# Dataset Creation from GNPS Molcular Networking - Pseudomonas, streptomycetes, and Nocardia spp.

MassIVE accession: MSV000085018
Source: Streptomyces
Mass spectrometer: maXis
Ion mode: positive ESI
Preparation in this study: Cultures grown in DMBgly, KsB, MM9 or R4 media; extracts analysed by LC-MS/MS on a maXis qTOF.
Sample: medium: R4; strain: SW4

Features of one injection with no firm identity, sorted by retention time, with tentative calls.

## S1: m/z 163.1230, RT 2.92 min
70.0651	19	C4H8N+ (C6H7N lost)
79.0206	19
84.9608	18
86.0598	19
88.0136	23
94.0648	22	C6H8N+ (C4H7N lost)
96.0809	20	C6H10N+ (C4H5N lost)
106.0649	27	C7H8N+ (C3H7N lost)
113.0196	22
118.0656	21	C8H8N+ (C2H7N lost)
120.0812	52	C8H10N+ (C2H5N lost)
122.0190	20
123.0922	31	C7H11N2+ (C3H4 lost)
124.0763	29
133.0795	21
135.0923	130	C8H11N2+ (C2H4 lost)
140.0296	18
147.0916	30	C9H11N2+ (CH4 lost)
148.0999	34	C9H12N2+•
150.1141	22
161.1072	20
163.1233	999	C10H15N2+ precursor
ID: Ion C10H15N2+, likely [M+H]+ of C10H14N2; structure open.

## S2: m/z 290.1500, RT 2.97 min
70.0653	47	C4H8N+
112.0762	23
124.0756	35
135.0916	33
147.0927	29
153.1033	34
177.1033	23
200.0717	130	C12H10NO2+ (C3H10N2O lost)
201.0740	28
203.1165	36
217.0977	999	C12H13N2O2+ (C3H7NO lost)
218.1008	148
218.1170	29
229.0993	21
230.1292	23
231.1142	59
232.0981	32
248.1395	32
257.1400	126
258.1242	106	C14H16N3O2+ (CH4O lost)
258.1444	31
290.1503	369	C15H20N3O3+ precursor
ID: Best ion formula, uncertain: C15H20N3O3+.

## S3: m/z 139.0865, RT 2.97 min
65.0387	230	C5H5+ (C2H6N2O lost)
70.0286	58	C3H4NO+ (C4H7N lost)
70.0652	470	C4H8N+ (C3H3NO lost)
79.0211	102
79.0548	46	C6H7+ (CH4N2O lost)
81.0699	40
82.0658	42	C5H8N+ (C2H3NO lost)
92.0498	989	C6H6N+ (CH5NO lost)
93.0535	87
94.0651	66	C6H8N+ (CH3NO lost)
96.0810	166	C6H10N+ (HNCO lost)
109.0760	38
110.0607	104	C6H8NO+ (CH3N lost)
112.0759	124	C6H10NO+ (HCN lost)
120.0447	999
120.0812	66
121.0479	87
121.0757	65	C7H9N2+ (H2O lost)
122.0606	43	C7H8NO+ (NH3 lost)
124.0765	135
137.1069	39
139.0868	75	C7H11N2O+ precursor
ID: Ion C7H11N2O+, likely [M+H]+ of C7H10N2O; structure open.
Possible structures for C7H10N2O [M+H]+ (probability): 2-(3-methylpyrazin-2-yl)ethanol, Cc1nccnc1CCO: 8% | 2-(6-methylpyrazin-2-yl)ethanol, Cc1cncc(CCO)n1: 3% | something else: 89%

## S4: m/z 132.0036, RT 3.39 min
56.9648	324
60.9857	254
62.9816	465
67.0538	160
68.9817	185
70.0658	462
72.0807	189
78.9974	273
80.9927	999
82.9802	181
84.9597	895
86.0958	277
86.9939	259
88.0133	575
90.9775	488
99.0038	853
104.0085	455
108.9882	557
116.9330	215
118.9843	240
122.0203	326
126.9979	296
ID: Reads as metal adduct ion.

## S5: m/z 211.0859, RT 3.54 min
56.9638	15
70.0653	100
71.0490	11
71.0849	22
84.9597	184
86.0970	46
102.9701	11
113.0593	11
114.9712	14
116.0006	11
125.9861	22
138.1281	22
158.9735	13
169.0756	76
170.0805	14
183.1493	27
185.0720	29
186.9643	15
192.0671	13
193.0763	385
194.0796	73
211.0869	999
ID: Reads as calcium adduct ion (CaC7H18NO2Na+).

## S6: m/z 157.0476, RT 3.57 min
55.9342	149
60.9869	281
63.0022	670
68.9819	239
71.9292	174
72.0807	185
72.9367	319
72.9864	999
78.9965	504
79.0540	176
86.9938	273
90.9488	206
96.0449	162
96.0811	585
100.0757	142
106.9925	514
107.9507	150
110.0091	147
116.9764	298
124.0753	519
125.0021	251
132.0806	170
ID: Small ions: 79.0540 C6H7+. No formula scored well. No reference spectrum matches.

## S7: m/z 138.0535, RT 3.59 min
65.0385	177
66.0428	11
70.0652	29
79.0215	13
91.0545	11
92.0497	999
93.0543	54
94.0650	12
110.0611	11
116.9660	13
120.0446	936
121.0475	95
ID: Small ions: 92.0497 C6H6N+, 65.0385 C5H5+. No formula scored well. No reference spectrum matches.

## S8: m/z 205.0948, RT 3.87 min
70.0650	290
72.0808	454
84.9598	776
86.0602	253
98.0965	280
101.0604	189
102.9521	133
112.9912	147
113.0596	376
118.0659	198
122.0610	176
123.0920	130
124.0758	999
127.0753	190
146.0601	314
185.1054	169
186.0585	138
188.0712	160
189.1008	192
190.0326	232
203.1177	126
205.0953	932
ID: Small ions: 127.0753 C7H11O2+, 124.0758 C7H10NO+, 123.0920 C7H11N2+, 113.0596 C6H9O2+, 101.0604 C5H9O2+, 98.0965 C6H12N+, 86.0602 C4H8NO+, 72.0808 C4H10N+, 70.0650 C4H8N+. Often a marker: 70.0650 (proline immonium); isomers are possible. No formula scored well. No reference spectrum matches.

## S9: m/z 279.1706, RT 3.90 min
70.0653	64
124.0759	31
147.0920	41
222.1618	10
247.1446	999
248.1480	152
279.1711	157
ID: Mass differences fit CH4O to 247.1446. Small ions: 70.0653 C4H8N+. Ranked ion formulas (unconfirmed): C15H23N2O3+ 0.30. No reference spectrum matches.

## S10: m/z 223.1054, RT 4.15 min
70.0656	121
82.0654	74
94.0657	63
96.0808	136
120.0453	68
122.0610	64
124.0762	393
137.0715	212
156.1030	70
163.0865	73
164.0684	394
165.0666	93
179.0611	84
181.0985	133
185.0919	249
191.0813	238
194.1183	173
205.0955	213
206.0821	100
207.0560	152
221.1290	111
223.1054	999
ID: Mass differences fit H2O to 205.0955. Small ions: 124.0762 C7H10NO+, 96.0808 C6H10N+, 94.0657 C6H8N+, 82.0654 C5H8N+, 70.0656 C4H8N+. Often a marker: 70.0656 (proline immonium); isomers are possible. Ranked ion formulas (unconfirmed): C9H16N2NaO3+ 0.11. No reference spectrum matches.

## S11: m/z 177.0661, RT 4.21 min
70.0653	434
81.0443	216	C4H5N2+ (C5H4O2 lost)
91.0541	190	C7H7+ (C2H2N2O2 lost)
94.0655	905	C6H8N+ (C3HNO2 lost)
95.0241	145	C4H3N2O+ (C5H6O lost)
95.0492	146	C6H7O+ (C3H2N2O lost)
96.0809	140
98.9754	162
102.9529	185
104.0491	228	C7H6N+ (C2H3NO2 lost)
105.0448	167	C6H5N2+ (C3H4O2 lost)
106.0530	737	C6H6N2+•
107.0585	153
110.0603	300	C6H8NO+ (C3HNO lost)
120.0806	237
121.0760	999	C7H9N2+ (C2O2 lost)
122.0598	339	C7H8NO+ (C2HNO lost)
122.0794	187
124.0756	792
135.0913	198
139.0869	808
149.0715	413	C8H9N2O+ (CO lost)
ID: Best ion formula, uncertain: C9H9N2O2+.

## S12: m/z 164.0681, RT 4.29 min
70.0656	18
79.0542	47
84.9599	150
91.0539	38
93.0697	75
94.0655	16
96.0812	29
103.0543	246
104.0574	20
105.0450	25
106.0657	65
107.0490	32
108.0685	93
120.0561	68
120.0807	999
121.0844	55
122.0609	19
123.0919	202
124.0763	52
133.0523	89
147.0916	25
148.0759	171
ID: Composition C7H11NNaO2+; not identified further. This ion alone may not settle the call.

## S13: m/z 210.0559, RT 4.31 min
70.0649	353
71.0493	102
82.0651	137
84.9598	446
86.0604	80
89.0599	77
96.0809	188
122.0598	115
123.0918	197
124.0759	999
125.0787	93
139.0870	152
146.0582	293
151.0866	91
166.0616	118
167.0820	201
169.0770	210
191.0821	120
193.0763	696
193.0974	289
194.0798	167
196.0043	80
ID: Small ions: 89.0599 C4H9O2+, 86.0604 C4H8NO+, 71.0493 C4H7O+, 70.0649 C4H8N+. Often a marker: 70.0649 (proline immonium); isomers are possible. No formula scored well. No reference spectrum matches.

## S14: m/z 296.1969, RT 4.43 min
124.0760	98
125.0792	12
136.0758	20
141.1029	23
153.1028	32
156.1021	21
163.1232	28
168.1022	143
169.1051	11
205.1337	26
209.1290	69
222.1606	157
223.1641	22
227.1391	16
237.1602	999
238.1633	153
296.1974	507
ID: Ranked ion formulas (unconfirmed): C15H26N3O3+ 0.85. Assuming C15H26N3O3+: main product ions: 237.1602 C13H21N2O2+, 222.1606 C12H20N3O+, 209.1290 C11H17N2O2+, 168.1022 C9H14NO2+, 124.0760 C7H10NO+. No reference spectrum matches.

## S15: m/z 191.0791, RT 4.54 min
70.0655	255	C4H8N+ (C4H4NNaO2 lost)
84.9599	76
86.0601	47	C4H8NO+ (C4H4NNaO lost)
96.0813	61	C6H10N+ (C2H2NNaO2 lost)
98.0602	51	C5H8NO+ (C3H4NNaO lost)
98.0974	60	C6H12N+ (C2NNaO2 lost)
107.0498	47	C7H7O+ (CH5N2NaO lost)
121.0761	120	C7H9N2+ (CH3NaO2 lost)
122.0844	86
123.0914	124	C7H11N2+ (CHNaO2 lost)
124.0758	188	C7H10NO+ (CH2NNaO lost)
136.0641	95
136.0746	55
138.0793	54
151.0871	999	C8H11N2O+ (HNaO lost)
152.0897	54
153.1031	440
169.0993	68
176.0720	204
178.1090	154
189.1037	58
191.0816	47	C8H12N2NaO2+ precursor
ID: Best ion formula, uncertain: C8H12N2NaO2+. This ion alone may not settle the call.

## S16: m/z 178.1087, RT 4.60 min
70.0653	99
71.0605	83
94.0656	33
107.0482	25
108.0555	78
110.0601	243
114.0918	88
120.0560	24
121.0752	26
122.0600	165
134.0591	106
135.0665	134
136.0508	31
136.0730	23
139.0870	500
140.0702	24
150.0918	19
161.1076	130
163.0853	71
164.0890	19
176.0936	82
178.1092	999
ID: Ion C8H12N5+, likely [M+H]+ of C8H11N5; structure open.

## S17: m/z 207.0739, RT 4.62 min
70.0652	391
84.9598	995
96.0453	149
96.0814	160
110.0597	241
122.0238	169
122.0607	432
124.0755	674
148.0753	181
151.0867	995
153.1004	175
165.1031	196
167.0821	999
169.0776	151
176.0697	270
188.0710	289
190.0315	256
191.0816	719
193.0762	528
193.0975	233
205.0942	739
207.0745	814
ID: Composition C8H12N2NaO3+; not identified further. This ion alone may not settle the call.

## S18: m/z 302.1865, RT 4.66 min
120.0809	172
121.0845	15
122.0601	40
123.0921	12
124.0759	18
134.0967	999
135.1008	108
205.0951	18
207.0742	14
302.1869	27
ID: Ranked ion formulas (unconfirmed): C17H24N3O2+ 0.60. Top candidate: [M+H]+ of C17H23N3O2. Assuming C17H24N3O2+: assigned ions: 134.0967 C9H12N+, 120.0809 C8H10N+. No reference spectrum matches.

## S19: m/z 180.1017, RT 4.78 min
70.0651	70	C4H8N+ (C6H6O2 lost)
79.0544	43	C6H7+ (C4H7NO2 lost)
81.0700	44	C6H9+ (C4H5NO2 lost)
83.0726	19
96.0810	81	C6H10N+ (C4H4O2 lost)
97.9688	14
107.0490	25
110.0604	147	C6H8NO+ (C4H6O lost)
111.0446	36
121.0653	22
122.0599	53	C7H8NO+ (C3H6O lost)
122.0965	33
124.0759	999	C7H10NO+ (C3H4O lost)
136.0512	13
138.0917	18
139.0867	256
140.0708	16
140.0903	18
150.0919	37
178.0609	20
178.1094	19
180.1023	35	C10H14NO2+ precursor
ID: Ion C10H14NO2+, likely [M+H]+ of C10H13NO2; structure open.

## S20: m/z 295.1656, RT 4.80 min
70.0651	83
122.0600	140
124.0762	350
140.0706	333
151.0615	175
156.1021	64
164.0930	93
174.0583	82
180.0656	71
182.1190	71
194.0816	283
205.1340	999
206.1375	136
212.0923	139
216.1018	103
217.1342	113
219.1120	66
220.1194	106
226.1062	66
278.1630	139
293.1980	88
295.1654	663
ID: Ranked ion formulas (unconfirmed): C15H23N2O4+ 0.59. Top candidate: [M+H]+ of C15H22N2O4. Assuming C15H23N2O4+: main product ions: 217.1342 C13H17N2O+, 216.1018 C13H14NO2+, 212.0923 C10H14NO4+, 205.1340 C12H17N2O+, 194.0816 C10H12NO3+, 180.0656 C9H10NO3+, 164.0930 C6H14NO4+, 156.1021 C8H14NO2+, 140.0706 C7H10NO2+, 124.0762 C7H10NO+, 122.0600 C7H8NO+, 70.0651 C4H8N+. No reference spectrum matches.

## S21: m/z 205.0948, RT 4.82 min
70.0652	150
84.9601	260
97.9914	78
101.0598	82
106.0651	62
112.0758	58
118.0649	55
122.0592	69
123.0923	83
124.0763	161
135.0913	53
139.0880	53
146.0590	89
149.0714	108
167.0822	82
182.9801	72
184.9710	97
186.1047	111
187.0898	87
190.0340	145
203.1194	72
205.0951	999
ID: Small ions: 167.0822 C8H11N2O2+, 135.0913 C8H11N2+, 124.0763 C7H10NO+, 123.0923 C7H11N2+, 112.0758 C6H10NO+, 106.0651 C7H8N+, 101.0598 C5H9O2+, 70.0652 C4H8N+. Often a marker: 70.0652 (proline immonium); isomers are possible. No formula scored well. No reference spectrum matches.

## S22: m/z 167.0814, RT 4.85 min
68.0495	12
70.0651	999	C4H8N+ (C4H3NO2 lost)
71.0682	55
79.0547	12
84.9598	174
94.0651	17
96.0810	13
106.0660	17
108.0448	14
109.0759	11
110.0606	13
120.0805	21
122.0603	10
124.0764	32
138.0920	29
139.0869	248	C7H11N2O+ (CO lost)
140.0894	21
150.0916	13
ID: Ion C8H11N2O2+, likely [M+H]+ of C8H10N2O2; structure open.
Possible structures for C8H10N2O2 [M+H]+ (probability): C=C1NC(=O)C2CCCN2C1=O: 18% | something else: 82%
